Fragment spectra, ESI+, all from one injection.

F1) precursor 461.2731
- 461.2715;1.00 C21H42NaO9+ precursor
- 389.2506;0.77 C18H38NaO7+
- 390.2542;0.19
- 83.0861;0.12 C6H11+
- 89.0602;0.12 C4H9O2+
- 229.1432;0.11 C12H21O4+
- 143.1177;0.11
- 129.0548;0.09 C6H9O3+
- 147.0652;0.08 C6H11O4+
- 111.0443;0.07 C6H7O2+
- 171.1130;0.06
- 133.0859;0.06
- 101.0601;0.06 C5H9O2+
- 125.0962;0.06 C8H13O+
-> Tentative composition C21H42NaO9+. A better scan would help confirm this. Estimated probability 0.51. Retention time: 3.7 min.
Chance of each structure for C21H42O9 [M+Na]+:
CCCCCCOCCOCCOCCOCCOCCOCCOCCC(=O)O: 17%
CC(O)COC(C)COC(C)COC(C)COC(C)COC(C)COCCC(=O)O: 8%
none of these: 75%

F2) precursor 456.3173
- 131.0704;1.00 C6H11O3+
- 89.0602;0.26 C4H9O2+
- 103.0758;0.18 C5H11O2+
- 133.0859;0.12
- 117.0912;0.11 C6H13O2+
- 132.0736;0.10
- 87.0446;0.09 C4H7O2+
- 152.1434;0.08 C10H18N+
- 189.1145;0.07
- 115.0756;0.07 C6H11O2+
- 153.1468;0.06
- 83.0861;0.05 C6H11+
- 103.0394;0.05 C4H7O3+
- 447.3464;0.05
-> C21H46NO9+; most likely C21H42O9 as [M+NH4]+. No structure assigned. Likely class: Organooxygen compounds. A better scan would help confirm this. Estimated probability 0.88. Retention time: 3.7 min.
Chance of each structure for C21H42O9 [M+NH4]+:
CC(O)COC(C)COC(C)COC(C)COC(C)COC(C)COC(C)C(=O)O (in silico): 15%
CC(O)COC(C)COC(C)COC(C)COC(C)COC(C)COCCC(=O)O: 6%
none of these: 79%

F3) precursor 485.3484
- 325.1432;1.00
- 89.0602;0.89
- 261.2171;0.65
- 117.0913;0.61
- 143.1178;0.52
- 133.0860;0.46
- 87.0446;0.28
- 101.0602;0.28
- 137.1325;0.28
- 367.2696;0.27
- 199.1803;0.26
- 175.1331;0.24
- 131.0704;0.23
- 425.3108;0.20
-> Small ions: 137.1325 C10H17+, 131.0704 C6H11O3+, 117.0913 C6H13O2+, 101.0602 C5H9O2+, 89.0602 C4H9O2+, 87.0446 C4H7O2+. Commonly read as 89.0602 (polyethylene glycol unit), though other structures fit. No confident formula. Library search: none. Retention time: 3.7 min.

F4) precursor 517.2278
- 173.0808;1.00 C8H13O4+
- 155.0702;0.47 C8H11O3+
- 111.0443;0.17 C6H7O2+
- 174.0841;0.10
- 83.0497;0.06 C5H7O+
- 217.1068;0.05 C10H17O5+
- 156.0737;0.05
- 517.2266;0.04 C24H37O12+ precursor
- 345.1541;0.04 C16H25O8+
- 101.0601;0.04 C5H9O2+
- 129.0547;0.04
- 89.0602;0.04
- 127.0754;0.03
- 133.0860;0.02
-> C24H37O12+; most likely C24H36O12 as [M+H]+. No structure assigned. Likely class: Carboxylic acids and derivatives. Estimated probability 0.81. Retention time: 3.7 min.
Chance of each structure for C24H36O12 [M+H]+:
O=C1CCCCC(=O)OCCOC(=O)CCCCC(=O)OCCOC(=O)CCCCC(=O)OCCO1 (in silico): 20%
none of these: 80%

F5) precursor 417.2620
- 171.1128;1.00
- 83.0861;0.41 C6H11+
- 167.0702;0.26 C9H11O3+
- 227.1276;0.25 C12H19O4+
- 245.1381;0.25 C12H21O5+
- 231.1224;0.22 C11H19O5+
- 213.1120;0.22 C11H17O4+
- 229.1431;0.20 C12H21O4+
- 129.0547;0.18 C6H9O3+
- 401.2163;0.18
- 175.0964;0.18 C8H15O4+
- 189.1119;0.18 C9H17O4+
- 147.0651;0.17 C6H11O4+
- 125.0962;0.16 C8H13O+
-> Tentative composition C23H38NaO5+. This ion alone may not settle the call. Estimated probability 0.71. Retention time: 3.8 min.

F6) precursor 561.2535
- 155.0702;1.00 C8H11O3+
- 217.1069;0.74 C10H17O5+
- 173.0808;0.50 C8H13O4+
- 111.0443;0.18 C6H7O2+
- 89.0602;0.11 C4H9O2+
- 156.0734;0.10
- 218.1102;0.10
- 83.0497;0.09 C5H7O+
- 561.2526;0.09 C26H41O13+ precursor
- 199.0963;0.06 C10H15O4+
- 133.0859;0.06
- 127.0754;0.06 C7H11O2+
- 174.0841;0.06
- 129.0547;0.05 C6H9O3+
-> Tentative composition C26H41O13+. This ion alone may not settle the call. Estimated probability 0.54. Retention time: 3.8 min.

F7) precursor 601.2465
- 601.2461;1.00 C26H42NaO14+ precursor
- 385.1465;0.41 C16H26NaO9+
- 411.1622;0.22 C18H28NaO9+
- 213.0731;0.16 C8H14NaO5+
- 89.0602;0.14 C4H9O2+
- 155.0701;0.11 C8H11O3+
- 386.1497;0.09
- 217.1067;0.08 C10H17O5+
- 133.0860;0.07
- 239.0886;0.07 C10H16NaO5+
- 412.1656;0.05
- 87.0445;0.04 C4H7O2+
- 173.0809;0.04 C8H13O4+
- 199.0963;0.04 C10H15O4+
-> C26H42NaO14+; most likely C26H42O14 as [M+Na]+. No structure assigned. Estimated probability 0.84. Retention time: 3.8 min.

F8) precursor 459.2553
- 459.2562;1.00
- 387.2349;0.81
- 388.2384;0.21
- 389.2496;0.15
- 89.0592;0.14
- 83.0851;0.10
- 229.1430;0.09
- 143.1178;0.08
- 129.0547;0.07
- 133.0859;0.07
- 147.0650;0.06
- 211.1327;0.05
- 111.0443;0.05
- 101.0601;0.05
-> Small ions: 129.0547 C6H9O3+, 111.0443 C6H7O2+, 101.0601 C5H9O2+, 89.0592 C4H9O2+, 83.0851 C6H11+. Commonly read as 89.0592 (polyethylene glycol unit), though other structures fit. No confident formula. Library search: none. Retention time: 3.8 min.

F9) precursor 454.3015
- 131.0704;1.00 C6H11O3+
- 152.1433;0.16 C10H18N+
- 103.0757;0.15 C5H11O2+
- 89.0602;0.14 C4H9O2+
- 115.0756;0.14 C6H11O2+
- 117.0913;0.08 C6H13O2+
- 132.0737;0.07
- 189.1120;0.07 C9H17O4+
- 187.0965;0.05 C9H15O4+
- 101.0600;0.05 C5H9O2+
- 133.0860;0.04
- 97.0653;0.04
- 81.0703;0.03
- 447.3457;0.03
-> Tentative composition C21H44NO9+. Estimated probability 0.54. Retention time: 3.8 min.
Chance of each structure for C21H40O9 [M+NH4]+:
C=CCOCCOCCOCCOCCOCCOCCOCCOCCOC=C: 40%
none of these: 60%

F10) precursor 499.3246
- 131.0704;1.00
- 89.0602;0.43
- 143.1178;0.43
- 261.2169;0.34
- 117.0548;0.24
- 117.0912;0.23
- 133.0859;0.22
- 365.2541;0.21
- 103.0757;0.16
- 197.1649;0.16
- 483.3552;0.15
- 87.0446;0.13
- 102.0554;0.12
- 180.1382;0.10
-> Small ions: 131.0704 C6H11O3+, 117.0912 C6H13O2+, 117.0548 C5H9O3+, 103.0757 C5H11O2+, 102.0554 C4H8NO2+, 89.0602 C4H9O2+, 87.0446 C4H7O2+. Commonly read as 89.0602 (polyethylene glycol unit), though other structures fit. No confident formula. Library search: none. Retention time: 3.8 min.

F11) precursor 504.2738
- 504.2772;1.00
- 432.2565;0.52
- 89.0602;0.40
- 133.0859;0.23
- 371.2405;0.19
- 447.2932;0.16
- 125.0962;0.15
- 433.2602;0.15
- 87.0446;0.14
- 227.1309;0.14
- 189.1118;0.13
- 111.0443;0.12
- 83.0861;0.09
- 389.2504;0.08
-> Small ions: 125.0962 C8H13O+, 111.0443 C6H7O2+, 89.0602 C4H9O2+, 87.0446 C4H7O2+, 83.0861 C6H11+. Commonly read as 89.0602 (polyethylene glycol unit), though other structures fit. No confident formula. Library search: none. Retention time: 3.8 min.

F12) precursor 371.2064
- 371.2057;1.00 C19H31O7+ precursor
- 95.0860;0.19 C7H11+
- 81.0705;0.19 C6H9+
- 89.0602;0.17 C4H9O2+
- 99.0445;0.12 C5H7O2+
- 83.0861;0.12 C6H11+
- 125.0978;0.11
- 253.1546;0.10
- 97.1016;0.09 C7H13+
- 107.0858;0.08 C8H11+
- 109.1027;0.07
- 189.1147;0.07
- 123.1186;0.07
- 121.1013;0.06 C9H13+
-> Tentative composition C19H31O7+. This ion alone may not settle the call. Estimated probability 0.73. Retention time: 3.8 min.

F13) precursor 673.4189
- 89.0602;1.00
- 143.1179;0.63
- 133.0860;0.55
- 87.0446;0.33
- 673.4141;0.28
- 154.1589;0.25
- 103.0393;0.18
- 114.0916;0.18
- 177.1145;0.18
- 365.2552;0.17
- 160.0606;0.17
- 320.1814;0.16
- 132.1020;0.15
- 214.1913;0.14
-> Small ions: 154.1589 C10H20N+, 143.1179 C7H15N2O+, 132.1020 C6H14NO2+, 114.0916 C6H12NO+, 103.0393 C4H7O3+, 89.0602 C4H9O2+, 87.0446 C4H7O2+. Commonly read as 89.0602 (polyethylene glycol unit), though other structures fit. No confident formula. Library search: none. Retention time: 3.8 min.

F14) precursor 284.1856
- 163.0753;1.00
- 95.0859;0.60 C7H11+
- 81.0704;0.45 C6H9+
- 253.0854;0.38
- 137.1327;0.31 C10H17+
- 105.0349;0.27
- 143.1177;0.26
- 107.0857;0.26 C8H11+
- 109.1015;0.26 C8H13+
- 193.1225;0.26 C12H17O2+
- 93.0702;0.25 C7H9+
- 109.0652;0.24 C7H9O+
- 81.0341;0.22 C5H5O+
- 97.0653;0.22 C6H9O+
-> C15H26NO4+; most likely C15H22O4 as [M+NH4]+. No structure assigned. Estimated probability 0.78. Retention time: 3.8 min.

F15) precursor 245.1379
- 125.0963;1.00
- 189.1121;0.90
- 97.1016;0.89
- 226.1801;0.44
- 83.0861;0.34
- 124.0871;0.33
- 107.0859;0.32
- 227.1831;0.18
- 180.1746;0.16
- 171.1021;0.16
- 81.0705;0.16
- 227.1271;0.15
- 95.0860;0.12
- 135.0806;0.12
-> Neutral losses: H2O to 227.1271, C6H10O5 to 83.0861. Formula candidates: C12H21O5+ (66% of fragment height). If right, neutral C12H20O5, [M+H]+. Under C12H21O5+: fragments: 189.1121 C9H17O4+, 171.1021 C9H15O3+, 135.0806 C9H11O+, 125.0963 C8H13O+, 107.0859 C8H11+, 97.1016 C7H13+, 95.0860 C7H11+, 83.0861 C6H11+, 81.0705 C6H9+. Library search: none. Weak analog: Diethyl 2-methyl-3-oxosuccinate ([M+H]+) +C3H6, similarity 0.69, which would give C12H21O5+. Retention time: 3.8 min.

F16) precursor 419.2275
- 227.1276;1.00 C12H19O4+
- 213.1120;0.89 C11H17O4+
- 401.2168;0.74 C20H33O8+
- 83.0861;0.70 C6H11+
- 125.0962;0.61 C8H13O+
- 175.0965;0.60 C8H15O4+
- 189.1120;0.59 C9H17O4+
- 97.1016;0.38 C7H13+
- 111.0808;0.37 C7H11O+
- 231.1224;0.36 C11H19O5+
- 245.1381;0.36 C12H21O5+
- 173.0809;0.33 C8H13O4+
- 383.2057;0.27 C20H31O7+
- 402.2202;0.24
-> Tentative composition C20H35O9+. Retention time: 3.8 min.

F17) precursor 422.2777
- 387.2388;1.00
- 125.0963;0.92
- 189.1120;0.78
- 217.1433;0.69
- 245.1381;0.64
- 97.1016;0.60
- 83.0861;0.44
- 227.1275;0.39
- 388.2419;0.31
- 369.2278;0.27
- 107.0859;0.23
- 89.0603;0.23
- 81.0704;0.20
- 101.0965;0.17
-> Small ions: 125.0963 C8H13O+, 107.0859 C8H11+, 101.0965 C6H13O+, 97.1016 C7H13+, 89.0603 C4H9O2+, 83.0861 C6H11+, 81.0704 C6H9+. Commonly read as 89.0603 (polyethylene glycol unit), though other structures fit. No confident formula. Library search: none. Retention time: 3.8 min.

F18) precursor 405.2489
- 125.0962;1.00 C8H13O+
- 189.1120;0.84 C9H17O4+
- 387.2375;0.80 C20H35O7+
- 97.1016;0.74 C7H13+
- 245.1381;0.52 C12H21O5+
- 217.1433;0.48 C11H21O4+
- 227.1275;0.46 C12H19O4+
- 83.0861;0.32 C6H11+
- 107.0858;0.26 C8H11+
- 369.2271;0.24 C20H33O6+
- 388.2412;0.24
- 171.1015;0.20 C9H15O3+
- 79.0548;0.16 C6H7+
- 143.1067;0.15 C8H15O2+
-> Tentative composition C20H37O8+. Retention time: 3.8 min.

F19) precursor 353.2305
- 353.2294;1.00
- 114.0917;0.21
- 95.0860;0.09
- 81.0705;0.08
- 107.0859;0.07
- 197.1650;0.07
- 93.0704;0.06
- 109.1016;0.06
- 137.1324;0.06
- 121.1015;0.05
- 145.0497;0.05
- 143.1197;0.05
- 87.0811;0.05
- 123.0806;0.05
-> Small ions: 137.1324 C10H17+, 123.0806 C8H11O+, 121.1015 C9H13+, 114.0917 C6H12NO+, 109.1016 C8H13+, 107.0859 C8H11+, 95.0860 C7H11+, 93.0704 C7H9+, 87.0811 C5H11O+, 81.0705 C6H9+. No confident formula. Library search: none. Retention time: 3.8 min.

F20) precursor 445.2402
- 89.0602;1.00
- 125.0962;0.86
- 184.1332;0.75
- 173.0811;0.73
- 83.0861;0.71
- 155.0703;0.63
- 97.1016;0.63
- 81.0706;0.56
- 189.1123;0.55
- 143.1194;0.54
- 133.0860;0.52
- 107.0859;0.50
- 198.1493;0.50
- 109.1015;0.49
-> Small ions: 125.0962 C8H13O+, 109.1015 C8H13+, 107.0859 C8H11+, 97.1016 C7H13+, 89.0602 C4H9O2+, 83.0861 C6H11+, 81.0706 C6H9+. Commonly read as 89.0602 (polyethylene glycol unit), though other structures fit. No confident formula. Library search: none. Retention time: 3.9 min.

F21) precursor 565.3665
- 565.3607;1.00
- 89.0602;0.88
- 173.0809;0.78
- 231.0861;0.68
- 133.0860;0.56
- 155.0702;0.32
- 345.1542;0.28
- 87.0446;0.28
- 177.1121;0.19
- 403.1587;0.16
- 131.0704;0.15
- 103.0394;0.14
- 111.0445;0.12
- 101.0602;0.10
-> Small ions: 131.0704 C6H11O3+, 111.0445 C6H7O2+, 103.0394 C4H7O3+, 101.0602 C5H9O2+, 89.0602 C4H9O2+, 87.0446 C4H7O2+. Commonly read as 89.0602 (polyethylene glycol unit), though other structures fit. No confident formula. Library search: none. Retention time: 3.9 min.

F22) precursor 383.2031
- 95.0860;1.00 C7H11+
- 109.1016;0.53 C8H13+
- 81.0705;0.51 C6H9+
- 83.0861;0.50 C6H11+
- 383.2027;0.49 C18H32NaO7+ precursor
- 89.0603;0.48 C4H9O2+
- 125.0962;0.45 C8H13O+
- 99.0445;0.44 C5H7O2+
- 107.0859;0.41 C8H11+
- 97.1016;0.35 C7H13+
- 93.0704;0.34 C7H9+
- 123.0806;0.34 C8H11O+
- 111.0807;0.33 C7H11O+
- 227.1271;0.33
-> Tentative composition C18H32NaO7+. This spectrum alone may not be enough to confirm it. Estimated probability 0.56. Retention time: 3.9 min.
Chance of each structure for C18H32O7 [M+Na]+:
Tributyl citrate, CCCCOC(=O)CC(O)(CC(=O)OCCCC)C(=O)OCCCC: 43%
none of these: 57%

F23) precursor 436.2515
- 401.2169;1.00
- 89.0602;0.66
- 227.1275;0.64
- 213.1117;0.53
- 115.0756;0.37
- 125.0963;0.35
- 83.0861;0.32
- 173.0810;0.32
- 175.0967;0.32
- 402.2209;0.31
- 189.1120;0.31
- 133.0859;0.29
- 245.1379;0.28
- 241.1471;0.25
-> Small ions: 125.0963 C8H13O+, 115.0756 C6H11O2+, 89.0602 C4H9O2+, 83.0861 C6H11+. Commonly read as 89.0602 (polyethylene glycol unit), though other structures fit. No confident formula. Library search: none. Retention time: 3.9 min.

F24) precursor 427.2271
- 427.2296;1.00 C16H32N6NaO6+ precursor
- 89.0602;0.17 C4H9O2+
- 143.1177;0.16 C7H15N2O+
- 133.0860;0.09
- 101.0600;0.09 C5H9O2+
- 81.0705;0.07 C6H9+
- 125.0962;0.07 C8H13O+
- 95.0860;0.06 C7H11+
- 83.0861;0.06 C6H11+
- 107.0858;0.06 C8H11+
- 93.0705;0.06 C7H9+
- 311.2079;0.06 C15H27N4O3+
- 99.0446;0.05 C5H7O2+
- 87.0446;0.05 C4H7O2+
-> Tentative composition C16H32N6NaO6+. This ion alone may not settle the call. Estimated probability 0.50. Retention time: 3.9 min.

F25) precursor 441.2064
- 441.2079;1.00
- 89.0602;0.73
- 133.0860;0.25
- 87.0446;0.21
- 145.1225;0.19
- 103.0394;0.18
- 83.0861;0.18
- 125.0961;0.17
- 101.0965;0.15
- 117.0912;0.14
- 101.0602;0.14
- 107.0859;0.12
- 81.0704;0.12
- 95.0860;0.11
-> Small ions: 145.1225 C8H17O2+, 125.0961 C8H13O+, 117.0912 C6H13O2+, 107.0859 C8H11+, 103.0394 C4H7O3+, 101.0965 C6H13O+, 101.0602 C5H9O2+, 95.0860 C7H11+, 89.0602 C4H9O2+, 87.0446 C4H7O2+, 83.0861 C6H11+, 81.0704 C6H9+. Commonly read as 89.0602 (polyethylene glycol unit), though other structures fit. No confident formula. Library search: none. Retention time: 3.9 min.

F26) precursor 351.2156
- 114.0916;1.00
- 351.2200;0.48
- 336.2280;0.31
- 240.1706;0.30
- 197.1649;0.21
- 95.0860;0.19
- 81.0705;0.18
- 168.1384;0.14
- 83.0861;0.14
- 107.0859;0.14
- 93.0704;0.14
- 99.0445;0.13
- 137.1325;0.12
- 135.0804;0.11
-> C20H31O5+; most likely C20H30O5 as [M+H]+. No structure assigned. Retention time: 3.9 min.

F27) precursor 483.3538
- 117.0912;1.00 C6H13O2+
- 175.1329;0.31 C9H19O3+
- 89.0602;0.10 C4H9O2+
- 115.0756;0.10 C6H11O2+
- 233.1745;0.08 C12H25O4+
- 118.0945;0.08
- 447.3466;0.06
- 99.0808;0.05 C6H11O+
- 133.0860;0.04
- 176.1362;0.04
- 101.0964;0.04
- 87.0446;0.03
- 439.2397;0.03
- 81.0704;0.03
-> Tentatively PPG (8), CC(O)COC(C)COC(C)COC(C)COC(C)COC(C)COC(C)COC(C)CO (C24H50O9, [M+H]+). Likely class: Organooxygen compounds. Estimated probability 0.61. Retention time: 3.9 min.
Chance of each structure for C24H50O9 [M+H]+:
PPG (8), CC(O)COC(C)COC(C)COC(C)COC(C)COC(C)COC(C)COC(C)CO: 61%
OCCCOCCCOCCCOCCCOCCCOCCCOCCCOCCCO: 3%
CC(O)COC(C)COC(C)COC(C)COCC(C)OCC(C)OCC(C)OCC(C)O: 3%
none of these: 33%

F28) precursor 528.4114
- 117.0912;1.00 C6H13O2+
- 175.1328;0.49 C9H19O3+
- 89.0602;0.38 C4H9O2+
- 233.1745;0.16 C12H25O4+
- 133.0860;0.16
- 143.1178;0.13
- 261.2169;0.13
- 483.3525;0.11 C24H51O9+
- 87.0446;0.11 C4H7O2+
- 115.0756;0.10 C6H11O2+
- 103.0394;0.08 C4H7O3+
- 101.0965;0.07 C6H13O+
- 118.0944;0.07
- 143.1065;0.06 C8H15O2+
-> C26H58NO9+; most likely C26H54O9 as [M+NH4]+. No structure assigned. A better scan would help confirm this. Estimated probability 0.77. Retention time: 3.9 min.
Chance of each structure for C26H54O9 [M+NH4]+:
CCOCC(C)OCC(C)OCC(C)OCC(C)OCC(C)OCC(C)OCC(C)OCC(C)O: 17%
CCOC(C)COC(C)COC(C)COC(C)COC(C)COC(C)COC(C)COC(C)CO: 10%
none of these: 73%

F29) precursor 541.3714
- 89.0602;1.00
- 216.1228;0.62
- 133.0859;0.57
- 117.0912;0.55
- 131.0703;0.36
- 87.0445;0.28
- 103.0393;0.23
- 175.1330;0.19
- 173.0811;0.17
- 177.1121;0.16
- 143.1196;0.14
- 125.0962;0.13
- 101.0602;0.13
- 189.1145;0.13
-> Small ions: 131.0703 C6H11O3+, 125.0962 C8H13O+, 117.0912 C6H13O2+, 103.0393 C4H7O3+, 101.0602 C5H9O2+, 89.0602 C4H9O2+, 87.0445 C4H7O2+. Commonly read as 89.0602 (polyethylene glycol unit), though other structures fit. No confident formula. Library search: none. Retention time: 3.9 min.

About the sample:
Listed for the study as a whole: Homo sapiens, environmental samples
Instrument: Orbitrap (Q-Exactive)
Study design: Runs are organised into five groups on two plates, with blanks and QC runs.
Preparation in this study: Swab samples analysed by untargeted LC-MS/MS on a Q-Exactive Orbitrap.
Material: swab
